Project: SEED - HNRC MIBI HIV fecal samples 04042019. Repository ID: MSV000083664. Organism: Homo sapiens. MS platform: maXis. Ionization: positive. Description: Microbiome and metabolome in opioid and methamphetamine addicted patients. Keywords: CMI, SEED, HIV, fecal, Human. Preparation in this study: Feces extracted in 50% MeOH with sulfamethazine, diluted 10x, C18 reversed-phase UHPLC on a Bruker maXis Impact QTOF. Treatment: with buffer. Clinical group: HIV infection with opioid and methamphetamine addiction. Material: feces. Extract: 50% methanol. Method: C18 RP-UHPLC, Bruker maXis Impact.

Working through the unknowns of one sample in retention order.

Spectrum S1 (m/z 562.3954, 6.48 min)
>30%: 121.0665 [C8H9O+] 133.0864 [C6H13O3+] 165.0917 [C10H13O2+] 219.1757 [C15H23O+] 263.2038 [C17H27O2+]. 10-30%: 89.0593 147.0814 [C10H11O+] 166.0920 177.1103 209.1163 264.2102 [C17H28O2+•] 277.2190 [C18H29O2+] 387.7231 522.3039 529.7511 545.3686 559.3268.
Call: Likely formula C29H52O9 ([M+NH4]+, ion C29H56NO9+). Class: Benzene and substituted derivatives. This scan alone may not settle the call.

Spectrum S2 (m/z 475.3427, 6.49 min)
>30%: 165.0918 [C10H13O2+] 313.2743 [C19H37O3+] 433.2365. 10-30%: 93.0731 121.0649 [C8H9O+] 149.0982 [C10H13O+] 175.0764 [C11H11O2+] 203.1078 [C13H15O2+] 205.1250 [C13H17O2+] 231.1383 [C15H19O2+] 434.7558 439.3163.
Call: Ion formula probably C29H47O5+.

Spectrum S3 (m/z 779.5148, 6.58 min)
>30%: 89.0613 [C4H9O2+] 133.0872 [C6H13O3+] 177.1134 [C8H17O4+] 233.1912 [C16H25O+] 277.2174 [C18H29O2+]. 10-30%: 87.0459 121.0661 [C8H9O+] 131.0716 [C6H11O3+] 147.0817 [C10H11O+] 149.0973 [C10H13O+] 165.0923 [C10H13O2+] 175.0976 [C8H15O4+] 234.1947 259.2067 [C18H27O+] 278.2208 321.2430 [C20H33O3+]. <10%: 117.0925 134.0905 163.1130 [C11H15O+] 167.1077 [C10H15O2+] 178.1171 191.1078 [C12H15O2+] 193.1234 [C12H17O2+] 209.1182 [C12H17O3+] 211.1338 [C12H19O3+] 219.1240 221.1390 [C10H21O5+] 235.1339 [C14H19O3+] 247.2068 255.1596 [C14H23O4+] 265.1654 [C12H25O6+] 275.2383 [C19H31O+] 303.2330 [C20H31O2+] 309.1910 322.2464 779.5138 [C40H75O14+ precursor].
Call: Ion formula probably C40H75O14+.

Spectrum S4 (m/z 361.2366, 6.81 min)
>30%: 361.2359 [C20H34NaO4+ precursor]. 10-30%: 95.0863 [C7H11+] 107.0865 [C8H11+] 109.1023 [C8H13+] 121.1026 [C9H13+] 135.1174 [C10H15+] 149.1342 [C11H17+] 163.1496 [C12H19+] 195.1399 [C12H19O2+]. <10%: 81.0708 [C6H9+] 93.0697 [C7H9+] 105.0704 [C8H9+] 123.1175 [C9H15+] 131.0863 [C10H11+] 133.0996 135.0824 [C9H11O+] 136.1228 147.1185 [C11H15+] 150.1397 151.1189 161.1328 [C12H17+] 163.1126 [C11H15O+] 175.1470 177.1281 [C12H17O+] 187.1487 [C14H19+] 189.1663 [C14H21+] 201.1670 203.1796 205.1595 [C14H21O+] 249.1873 [C16H25O2+] 257.1452 263.2012 275.1541 323.2766 359.2178 359.2937.
Call: Likely formula C20H34O4 ([M+Na]+, ion C20H34NaO4+).
Chance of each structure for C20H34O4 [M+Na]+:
- 13% aphidicolin, CC1(CO)C(O)CCC2(C)C1CCC1CC3CC12CCC3(O)CO
- 6% Kirenol, CC1(C(O)CO)C=C2CCC3C(C)(CO)CC(O)CC3(C)C2CC1
- 81% not listed

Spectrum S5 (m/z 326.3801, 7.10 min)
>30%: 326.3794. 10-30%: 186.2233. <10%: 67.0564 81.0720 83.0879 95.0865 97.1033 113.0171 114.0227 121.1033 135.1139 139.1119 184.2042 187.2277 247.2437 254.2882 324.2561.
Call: Formula candidates: C22H48N+ (30% of fragment height). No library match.

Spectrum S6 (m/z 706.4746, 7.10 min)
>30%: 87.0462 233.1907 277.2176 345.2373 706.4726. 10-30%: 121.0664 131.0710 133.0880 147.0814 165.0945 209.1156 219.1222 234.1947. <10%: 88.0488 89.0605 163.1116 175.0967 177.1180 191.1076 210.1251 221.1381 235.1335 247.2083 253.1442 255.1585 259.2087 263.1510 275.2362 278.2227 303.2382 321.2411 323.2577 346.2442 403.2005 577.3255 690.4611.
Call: Low-mass fragments fit 121.0664 C8H9O+, 89.0605 C4H9O2+. No confident formula. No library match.

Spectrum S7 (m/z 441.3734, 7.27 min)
>30%: 161.1345 [C12H17+] 165.0926 [C10H13O2+]. 10-30%: 87.0459 95.0861 [C7H11+] 105.0704 [C8H9+] 107.0856 [C8H11+] 109.1032 111.0809 [C7H11O+] 119.0881 121.1008 123.1182 [C9H15+] 133.1020 [C10H13+] 135.1180 [C10H15+] 149.1316 159.1193 163.1493 [C12H19+] 175.1489 [C13H19+] 177.1654 [C13H21+] 187.1496 [C14H19+] 189.1622 201.1630 203.1796 205.1965 [C15H25+] 215.1786 227.1771 229.1961 [C17H25+] 233.1914 [C16H25O+] 247.2075 [C17H27O+] 423.3678 [C30H47O+ (loss of H2O)]. <10%: 120.0918 145.1013 [C11H13+] 147.1187 [C11H15+] 150.1364 271.2403 439.2846 441.3727 [C30H49O2+ precursor].
Call: [M+H]+ of C30H48O2; best candidate, uncertain: Soyaspongenol C, CC1(C)C=CC2(C)CCC3(C)C(=CCC4C5(C)CCC(O)C(C)(CO)C5CCC43C)C2C1. Class: Prenol lipids.
Chance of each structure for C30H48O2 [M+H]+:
- 55% Soyaspongenol C, CC1(C)C=CC2(C)CCC3(C)C(=CCC4C5(C)CCC(O)C(C)(CO)C5CCC43C)C2C1
- 14% allobetulone, CC1(C)CCC23CCC4(C)C(CCC5C6(C)CCC(=O)C(C)(C)C6CCC54C)C2C1OC3
- 7% betulone, C=C(C)C1CCC2(CO)CCC3(C)C(CCC4C5(C)CCC(=O)C(C)(C)C5CCC43C)C12
- 4% Mupinensisone, CC1(CO)CCC2(C)CCC3(C)C(=CCC4C5(C)CCC(=O)C(C)(C)C5CCC43C)C2C1
- 3% 22-Hydoxy-2-hopen-1-one, CC(C)(O)C1CCC2(C)C1CCC1(C)C2CCC2C3(C)C(=O)C=CC(C)(C)C3CCC21C
- 17% not listed

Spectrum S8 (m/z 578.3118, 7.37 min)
>30%: 578.3132 [C29H49NNaO7S+ precursor]. <10%: 121.0653 [C8H9O+] 122.0709 133.0871 165.0924 [C10H13O2+] 233.1933 265.0451 277.2153 [C16H30NaO2+] 278.2191 403.2240 519.3346 [C28H48NaO7+ (loss of CHNS)] 520.3297 575.3737 576.3682.
Call: Ion formula probably C29H49NNaO7S+. This ion alone may not settle the call.

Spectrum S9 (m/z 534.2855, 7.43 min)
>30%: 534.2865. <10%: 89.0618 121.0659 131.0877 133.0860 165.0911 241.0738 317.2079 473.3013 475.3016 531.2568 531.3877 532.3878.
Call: Ion formula probably C27H45NNaO6S+. This scan alone may not settle the call.

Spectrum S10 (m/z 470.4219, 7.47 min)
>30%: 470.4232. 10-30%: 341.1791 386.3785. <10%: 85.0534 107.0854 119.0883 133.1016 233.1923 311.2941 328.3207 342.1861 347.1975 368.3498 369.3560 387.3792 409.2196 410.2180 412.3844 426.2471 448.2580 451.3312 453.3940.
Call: Ion formula probably C28H56NO4+.

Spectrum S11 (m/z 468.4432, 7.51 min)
>30%: 311.2961 [C20H39O2+] 368.3539 [C23H46NO2+] 369.3581 468.4417 [C29H58NO3+ precursor]. 10-30%: 312.2997 328.3232 [C20H42NO2+] 386.3773. <10%: 85.0653 [C5H9O+] 95.0856 [C7H11+] 102.0922 [C5H12NO+] 123.1177 [C9H15+] 128.1084 129.0688 131.0863 203.1088 317.1592 329.3299 341.1808 370.3598 387.3866 [C24H51O3+ (loss of C5H7N)] 394.3605 426.2425 453.3950.
Call: [M+H]+ of C29H57NO3; a weak lead is CCCCCCCCCCCCCCCCCC(=O)OCCN1C(C)(C)CC(O)CC1(C)C or something close to it. Class: Fatty Acyls.
Chance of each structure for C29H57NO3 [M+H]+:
- 61% CCCCCCCCCCCCCCCCCC(=O)OCCN1C(C)(C)CC(O)CC1(C)C
- 39% not listed

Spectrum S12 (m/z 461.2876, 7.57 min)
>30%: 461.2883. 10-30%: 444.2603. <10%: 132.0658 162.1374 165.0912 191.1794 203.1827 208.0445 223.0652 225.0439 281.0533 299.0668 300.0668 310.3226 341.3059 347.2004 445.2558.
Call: Reads as siloxane background ion. This scan alone may not settle the call.

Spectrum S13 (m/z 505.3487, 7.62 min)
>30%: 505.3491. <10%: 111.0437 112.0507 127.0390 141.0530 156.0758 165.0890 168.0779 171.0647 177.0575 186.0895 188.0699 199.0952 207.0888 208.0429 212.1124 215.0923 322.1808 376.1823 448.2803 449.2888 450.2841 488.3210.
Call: Losses from the precursor: C4H8 to 449.2888. Low-mass fragments fit 112.0507 C4H6N3O+. No confident formula. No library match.

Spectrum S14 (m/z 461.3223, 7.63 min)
>30%: 461.3258 [C26H46NaO5+ precursor]. 10-30%: 171.0647 [C6H12NaO4+] 341.3075 [C21H41O3+] 405.2585. <10%: 112.0526 127.0394 [C6H7O3+] 142.0634 155.0694 [C6H12NaO3+] 165.0922 [C10H13O2+] 191.1782 195.0036 201.1154 204.1838 207.0369 209.0447 [C8H10NaO5+] 225.0433 244.1366 339.2939 [C21H39O3+] 342.3077 375.2177 [C20H32NaO5+ (loss of C6H14)] 381.2937 406.2665 443.2462 444.2574.
Call: Likely formula C26H46O5 ([M+Na]+, ion C26H46NaO5+). This scan alone may not settle the call.

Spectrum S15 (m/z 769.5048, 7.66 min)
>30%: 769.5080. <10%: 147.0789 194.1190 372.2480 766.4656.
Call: Ion formula probably C40H74NaO12+. This ion alone may not settle the call.
